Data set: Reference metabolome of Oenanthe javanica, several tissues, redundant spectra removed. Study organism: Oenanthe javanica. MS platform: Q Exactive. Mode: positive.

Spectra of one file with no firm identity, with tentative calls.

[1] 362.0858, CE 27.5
strong (>30%): 136.0617 [C5H6N5+]
medium (5-30%): 97.0288 [C5H5O2+]
weak (<5%): 362.0854 [C11H17N5O7P+ (precursor)] 85.0288 200.0439
-> Likely formula C11H16N5O7P ([M+H]+, ion C11H17N5O7P+). Confidence 0.88.
Possible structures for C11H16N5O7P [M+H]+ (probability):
- COP(=O)(O)OCC1OC(n2cnc3c(N)ncnc32)C(O)C1O: 0.30
- not listed: 0.70

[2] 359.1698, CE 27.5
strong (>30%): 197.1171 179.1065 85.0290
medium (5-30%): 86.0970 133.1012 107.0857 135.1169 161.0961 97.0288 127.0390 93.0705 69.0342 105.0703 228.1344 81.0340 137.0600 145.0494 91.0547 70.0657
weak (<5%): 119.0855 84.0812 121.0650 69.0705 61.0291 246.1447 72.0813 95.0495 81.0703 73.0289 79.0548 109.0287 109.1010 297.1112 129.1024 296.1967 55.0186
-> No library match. No formula scored well. Precursor loses C6H10O5 to 197.1171, C6H12O6 to 179.1065. By mass alone: 137.0600 C8H9O2+, 135.1169 C10H15+, 133.1012 C10H13+, 127.0390 C6H7O3+, 107.0857 C8H11+, 105.0703 C8H9+, 97.0288 C5H5O2+, 93.0705 C7H9+, 91.0547 C7H7+, 86.0970 C5H12N+, 85.0290 C4H5O2+, 81.0340 C5H5O+, 70.0657 C4H8N+. Often a marker: 86.0970 (leucine or isoleucine immonium); isomers are possible.

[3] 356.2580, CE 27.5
strong (>30%): 356.2581 [C23H34NO2+ (precursor)]
medium (5-30%): 220.1330 [C13H18NO2+] 258.1483 [C16H20NO2+ (loss of C7H14)] 184.1122 [C13H14N+]
weak (<5%): 169.0886 [C12H11N+•] 202.1221 [C13H16NO+] 338.2462 104.0502 [C7H6N+] 150.0548 [C8H8NO2+] 160.0755 [C10H10NO+] 156.0814 [C11H10N+] 93.0702 [C7H9+] 168.0807 [C12H10N+] 167.0853 [C13H11+] 69.0705 [C5H9+] 55.0550 [C4H7+] 122.0604 [C7H8NO+] 132.0806 [C9H10N+] 129.0699 [C10H9+] 144.0806 [C10H10N+] 115.0543 [C9H7+] 131.0854 [C10H11+] 157.1013 [C12H13+] 176.0709 [C10H10NO2+] 148.0756 [C9H10NO+] 246.1481 259.1559 130.0647 [C9H8N+] 142.0776 [C11H10+•] 117.0574 [C8H7N+•] 138.0547 [C7H8NO2+] 79.0549 [C6H7+] 91.0544 [C7H7+] 164.0708 [C9H10NO2+] 175.0624 [C10H9NO2+•] 328.2636 [C22H34NO+ (loss of CO)]
-> Best ion formula, uncertain: C23H34NO2+. Confidence 0.86.

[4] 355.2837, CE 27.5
strong (>30%): 81.0704 [C6H9+] 95.0860 [C7H11+] 67.0550 [C5H7+] 109.1015 [C8H13+] 263.2366 [C18H31O+ (loss of C3H8O3)] 69.0706 [C5H9+] 245.2261 [C18H29+] 55.0550 [C4H7+] 83.0860 [C6H11+]
medium (5-30%): 121.1014 [C9H13+] 93.0703 [C7H9+] 79.0547 [C6H7+] 337.2733 [C21H37O3+ (loss of H2O)] 107.0858 [C8H11+] 123.1168 [C9H15+] 97.1016 [C7H13+] 91.0545 [C7H7+] 133.1012 [C10H13+] 135.1169 [C10H15+] 119.0856 [C9H11+] 161.1324 [C12H17+] 57.0706 [C4H9+] 97.0651 [C6H9O+] 149.1319 [C11H17+] 163.1482 [C12H19+] 147.1166 [C11H15+] 105.0701 [C8H9+] 57.0343 [C3H5O+] 355.2880 [C21H39O4+ (precursor)] 175.1481 [C13H19+] 137.1324 [C10H17+] 151.1480 [C11H19+] 111.1170 [C8H15+] 165.1640 [C12H21+] 189.1636 [C14H21+] 71.0862 [C5H11+]
-> Likely formula C21H38O4 ([M+H]+, ion C21H39O4+). Confidence 0.97.

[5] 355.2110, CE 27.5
strong (>30%): 119.0856 [C9H11+] 91.0545 [C7H7+] 81.0704 [C6H9+] 69.0705 [C5H9+] 137.0959 [C9H13O+] 79.0548 [C6H7+] 165.0908 [C10H13O2+] 93.0703 [C7H9+] 81.0341 [C5H5O+] 67.0549 [C5H7+] 95.0859 [C7H11+] 57.0343 [C3H5O+] 241.1220 [C16H17O2+] 85.0289 [C4H5O2+] 355.2110 [C19H31O6+ (precursor)] 121.1012 [C9H13+]
medium (5-30%): 107.0857 [C8H11+] 97.0651 [C6H9O+] 109.1013 [C8H13+] 143.0702 [C7H11O3+] 105.0701 [C8H9+] 123.0806 [C8H11O+] 311.1275 147.0802 [C10H11O+] 55.0550 [C4H7+] 212.0824 55.0186 [C3H3O+] 95.0495 [C6H7O+] 217.1585 [C15H21O+] 83.0497 [C5H7O+] 183.1016 [C10H15O3+] 117.0700 [C9H9+] 131.0853 [C10H11+] 129.0697 [C10H9+] 269.1173 153.0905 [C9H13O2+]
-> A weak lead: MG 16:4;O2, C19H30O6, [M+H]+. Confidence 0.51.

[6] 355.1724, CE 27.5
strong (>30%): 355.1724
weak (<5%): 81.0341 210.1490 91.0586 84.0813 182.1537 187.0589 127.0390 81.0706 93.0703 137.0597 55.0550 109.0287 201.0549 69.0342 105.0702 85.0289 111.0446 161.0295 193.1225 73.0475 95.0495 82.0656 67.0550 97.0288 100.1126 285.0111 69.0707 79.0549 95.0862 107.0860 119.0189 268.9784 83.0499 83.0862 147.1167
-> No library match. No formula scored well. By mass alone: 147.1167 C11H15+, 127.0390 C6H7O3+, 111.0446 C6H7O2+, 109.0287 C6H5O2+, 107.0860 C8H11+, 105.0702 C8H9+, 100.1126 C6H14N+, 97.0288 C5H5O2+, 95.0862 C7H11+, 95.0495 C6H7O+, 93.0703 C7H9+, 85.0289 C4H5O2+, 84.0813 C5H10N+, 82.0656 C5H8N+. Often a marker: 84.0813 (lysine or pipecolate immonium); isomers are possible.

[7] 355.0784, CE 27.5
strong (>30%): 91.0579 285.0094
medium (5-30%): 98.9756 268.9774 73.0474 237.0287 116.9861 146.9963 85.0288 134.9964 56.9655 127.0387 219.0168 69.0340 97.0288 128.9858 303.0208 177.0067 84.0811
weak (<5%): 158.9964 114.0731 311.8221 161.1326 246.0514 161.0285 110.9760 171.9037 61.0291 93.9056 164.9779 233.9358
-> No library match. No formula scored well. By mass alone: 127.0387 C6H7O3+, 97.0288 C5H5O2+, 85.0288 C4H5O2+, 84.0811 C5H10N+, 69.0340 C4H5O+.

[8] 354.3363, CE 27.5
strong (>30%): 354.3363 [C22H44NO2+ (precursor)]
medium (5-30%): 69.0706 [C5H9+] 58.0660 [C3H8N+] 95.0860 [C7H11+] 336.3258 [C22H42NO+ (loss of H2O)] 57.0707 [C4H9+] 81.0705 [C6H9+] 83.0861 [C6H11+] 55.0551 [C4H7+] 109.1015 [C8H13+] 60.0452 [C2H6NO+] 71.0863 [C5H11+] 97.1016 [C7H13+] 70.0659 [C4H8N+] 67.0549 [C5H7+]
weak (<5%): 84.0813 [C5H10N+] 123.1169 [C9H15+] 111.1172 [C8H15+] 326.3402 85.1016 [C6H13+] 86.0605 [C4H8NO+] 308.3309 [C21H42N+ (loss of CH2O2)] 268.2990 306.3159 [C21H40N+ (loss of CH4O2)] 70.0296 [C3H4NO+] 294.3153 [C20H40N+ (loss of C2H4O2)] 74.0607 [C3H8NO+] 307.2967 72.0450 [C3H6NO+] 58.0295 [C2H4NO+] 137.1323 [C10H17+] 337.3091 107.0856 [C8H11+] 71.0499 [C4H7O+] 79.0549 [C6H7+] 318.3148
-> Likely formula C22H43NO2 ([M+H]+, ion C22H44NO2+). Confidence 0.75.

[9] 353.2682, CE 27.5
strong (>30%): 81.0705 [C6H9+] 261.2212 [C18H29O+ (loss of C3H8O3)] 67.0550 [C5H7+] 95.0860 [C7H11+] 93.0703 [C7H9+] 79.0548 [C6H7+] 107.0858 [C8H11+] 109.1014 [C8H13+] 121.1013 [C9H13+] 135.1168 [C10H15+]
medium (5-30%): 353.2680 [C21H37O4+ (precursor)] 91.0547 [C7H7+] 243.2107 [C18H27+] 131.0855 [C10H11+] 123.1169 [C9H15+] 105.0702 [C8H9+] 149.1324 [C11H17+] 173.1325 [C13H17+] 159.1167 [C12H15+] 145.1011 [C11H13+] 119.0857 [C9H11+] 69.0706 [C5H9+] 55.0550 [C4H7+] 133.1013 [C10H13+] 163.1481 [C12H19+] 147.1166 [C11H15+] 117.0701 [C9H9+] 187.1479 [C14H19+] 161.1325 [C12H17+] 83.0861 [C6H11+] 137.1326 [C10H17+] 335.2578 [C21H35O3+ (loss of H2O)] 57.0706 [C4H9+] 233.2268 [C17H29+]
weak (<5%): 177.1639 [C13H21+] 95.0495 [C6H7O+]
-> A weak lead: MG 18:3, C21H36O4, [M+H]+. Confidence 0.57.

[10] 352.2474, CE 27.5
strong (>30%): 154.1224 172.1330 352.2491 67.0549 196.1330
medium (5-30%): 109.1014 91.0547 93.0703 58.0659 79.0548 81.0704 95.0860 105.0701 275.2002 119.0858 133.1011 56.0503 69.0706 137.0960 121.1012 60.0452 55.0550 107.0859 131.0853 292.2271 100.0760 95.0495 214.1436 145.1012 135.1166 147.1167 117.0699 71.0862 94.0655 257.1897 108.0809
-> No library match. No formula scored well. Precursor loses C2H4O2 to 292.2271. By mass alone: 172.1330 C9H18NO2+, 154.1224 C9H16NO+, 147.1167 C11H15+, 145.1012 C11H13+, 137.0960 C9H13O+, 135.1166 C10H15+, 133.1011 C10H13+, 131.0853 C10H11+, 121.1012 C9H13+, 119.0858 C9H11+, 117.0699 C9H9+, 109.1014 C8H13+, 108.0809 C7H10N+, 107.0859 C8H11+, 105.0701 C8H9+, 100.0760 C5H10NO+, 95.0860 C7H11+, 95.0495 C6H7O+, 94.0655 C6H8N+, 93.0703 C7H9+, 91.0547 C7H7+, 81.0704 C6H9+, 79.0548 C6H7+. Often a marker: 91.0547 (benzyl or tropylium); isomers are possible.

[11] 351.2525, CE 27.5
strong (>30%): 259.2056 [C18H27O+ (loss of C3H8O3)] 93.0703 [C7H9+] 105.0702 [C8H9+] 91.0547 [C7H7+] 79.0548 [C6H7+] 119.0857 [C9H11+] 351.2534 [C21H35O4+ (precursor)] 81.0705 [C6H9+] 67.0550 [C5H7+] 133.1012 [C10H13+] 107.0859 [C8H11+] 147.1166 [C11H15+] 161.1324 [C12H17+] 95.0860 [C7H11+] 135.1168 [C10H15+] 121.1013 [C9H13+] 241.1948 [C18H25+]
medium (5-30%): 145.1012 [C11H13+] 159.1167 [C12H15+] 131.0855 [C10H11+] 149.1325 [C11H17+] 175.1483 [C13H19+] 171.1167 [C13H15+] 117.0700 [C9H9+] 55.0551 [C4H7+] 69.0706 [C5H9+] 185.1322 [C14H17+] 109.1015 [C8H13+] 173.1324 [C13H17+] 231.2099 277.2161 [C18H29O2+ (loss of C3H6O2)] 143.0856 [C11H11+] 71.0863 [C5H11+] 99.0806 [C6H11O+] 129.0700 [C10H9+] 157.1010 [C12H13+]
-> A weak lead: MG 18:4, C21H34O4, [M+H]+. Confidence 0.69.

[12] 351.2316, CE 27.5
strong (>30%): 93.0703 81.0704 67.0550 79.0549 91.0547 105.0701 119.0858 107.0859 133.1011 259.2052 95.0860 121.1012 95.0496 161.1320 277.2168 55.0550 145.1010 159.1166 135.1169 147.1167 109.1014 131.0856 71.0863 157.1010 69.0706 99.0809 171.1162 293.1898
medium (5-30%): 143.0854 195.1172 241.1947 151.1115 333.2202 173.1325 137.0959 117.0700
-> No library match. No formula scored well. By mass alone: 173.1325 C13H17+, 159.1166 C12H15+, 157.1010 C12H13+, 151.1115 C10H15O+, 147.1167 C11H15+, 145.1010 C11H13+, 143.0854 C11H11+, 137.0959 C9H13O+, 135.1169 C10H15+, 133.1011 C10H13+, 131.0856 C10H11+, 121.1012 C9H13+, 119.0858 C9H11+, 117.0700 C9H9+, 109.1014 C8H13+, 107.0859 C8H11+, 105.0701 C8H9+, 99.0809 C6H11O+, 95.0860 C7H11+, 95.0496 C6H7O+, 93.0703 C7H9+, 91.0547 C7H7+, 81.0704 C6H9+. Often a marker: 91.0547 (benzyl or tropylium); isomers are possible.

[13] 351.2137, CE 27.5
strong (>30%): 351.2138 [C18H32NaO5+ (precursor)]
medium (5-30%): 81.0704 [C6H9+] 67.0550 [C5H7+] 79.0548 [C6H7+] 105.0703 [C8H9+] 91.0547 [C7H7+] 95.0858 [C7H11+]
weak (<5%): 93.0705 [C7H9+] 277.2154 55.0550 [C4H7+] 253.1280 119.0855 [C9H11+] 133.1012 [C10H13+] 107.0856 [C8H11+] 69.0706 [C5H9+] 111.0804 [C7H11O+] 55.0186 [C3H3O+] 215.1129 271.1389 121.1017 [C9H13+] 71.0861 [C5H11+] 151.1114 [C10H15O+] 333.1928 99.0808 [C6H11O+] 109.1016 [C8H13+] 147.1170 [C11H15+] 180.1383 97.0650 [C6H9O+] 57.0343 [C3H5O+] 83.0861 [C6H11+] 95.0496 [C6H7O+] 135.1168 [C10H15+] 145.1011 [C11H13+] 162.1279 177.1279 [C12H17O+] 259.2063 [C18H27O+ (loss of H5NaO4)]
-> Best ion formula, uncertain: C18H32NaO5+. This spectrum alone may not be enough to confirm it. Confidence 0.64.

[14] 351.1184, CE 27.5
strong (>30%): 333.1076 [C16H17N2O6+ (loss of H2O)] 351.1183 [C16H19N2O7+ (precursor)] 315.0972 [C16H15N2O5+ (loss of 2 H2O)]
medium (5-30%): 287.1020 269.0919 [C15H13N2O3+ (loss of CH6O4)] 241.0969 [C14H13N2O2+] 297.0867 [C16H13N2O4+ (loss of 3 H2O)] 273.0869 [C14H13N2O4+ (loss of C2H6O3)] 255.0763 [C14H11N2O3+ (loss of C2H8O4)] 245.0922 [C13H13N2O3+] 227.0811 [C13H11N2O2+] 213.1023 [C13H13N2O+] 55.0187 [C3H3O+] 260.0787 215.0817 [C12H11N2O2+]
weak (<5%): 214.0730 232.0838 242.0685 259.1082 [C14H15N2O3+ (loss of C2H4O4)] 199.0859 213.0653 217.0607 219.0765 243.0761 261.0862 217.0964 289.1182 291.0970 201.0658 231.0762 241.0602 259.0713 233.0913 256.0597 298.0713 334.1088
-> Likely formula C16H18N2O7 ([M+H]+, ion C16H19N2O7+). Confidence 0.87.

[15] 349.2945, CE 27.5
strong (>30%): 89.0602 57.0707 [C4H9+] 133.0860
medium (5-30%): 71.0862 [C5H11+] 85.1017 [C6H13+] 195.1225 [C8H19O5+] 105.0702 [C8H9+] 119.0856 [C9H11+] 107.0704 [C4H11O3+] 121.1014 [C9H13+] 93.0702 [C7H9+] 81.0705 [C6H9+] 91.0549 [C7H7+] 133.1008 [C10H13+] 69.0707 [C5H9+] 107.0858 [C8H11+] 177.1126 145.1014 [C11H13+] 131.0856 [C10H11+] 95.0860 [C7H11+] 67.0548 [C5H7+] 55.0549 [C4H7+] 79.0549 [C6H7+]
weak (<5%): 157.1011 151.0962 [C6H15O4+] 109.1016 [C8H13+] 159.1167 [C12H15+] 117.0700 [C9H9+] 73.0656 [C4H9O+] 99.1174 [C7H15+] 143.0853 163.0389 130.0863 173.1334 97.1016 95.0496
-> Tentatively 2-[2-[2-(2-undecoxyethoxy)ethoxy]ethoxy]ethanol, CCCCCCCCCCCOCCOCCOCCOCCO or a related isomer (C19H40O5, [M+H]+). Likely class: Organooxygen compounds. Confidence 0.50.
Possible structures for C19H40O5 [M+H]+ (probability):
- 2-[2-[2-(2-undecoxyethoxy)ethoxy]ethoxy]ethanol, CCCCCCCCCCCOCCOCCOCCOCCO: 0.43
- not listed: 0.57

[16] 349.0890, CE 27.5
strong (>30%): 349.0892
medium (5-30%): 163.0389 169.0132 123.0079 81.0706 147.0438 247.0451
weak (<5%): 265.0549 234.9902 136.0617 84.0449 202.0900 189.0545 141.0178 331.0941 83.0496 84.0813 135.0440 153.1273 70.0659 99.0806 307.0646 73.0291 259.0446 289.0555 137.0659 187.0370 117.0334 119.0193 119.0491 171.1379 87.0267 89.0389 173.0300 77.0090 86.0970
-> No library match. Tentative formulas, best first: C13H13N6O6+ 0.11. Precursor loses C6H10O5 to 187.0370. By mass alone: 136.0617 C5H6N5+, 99.0806 C6H11O+, 89.0389 C7H5+, 86.0970 C5H12N+, 84.0813 C5H10N+, 84.0449 C4H6NO+, 83.0496 C5H7O+. Often a marker: 136.0617 (protonated adenine), 84.0813 (lysine or pipecolate immonium), 84.0449 (glutamate or glutamine fragment); isomers are possible.
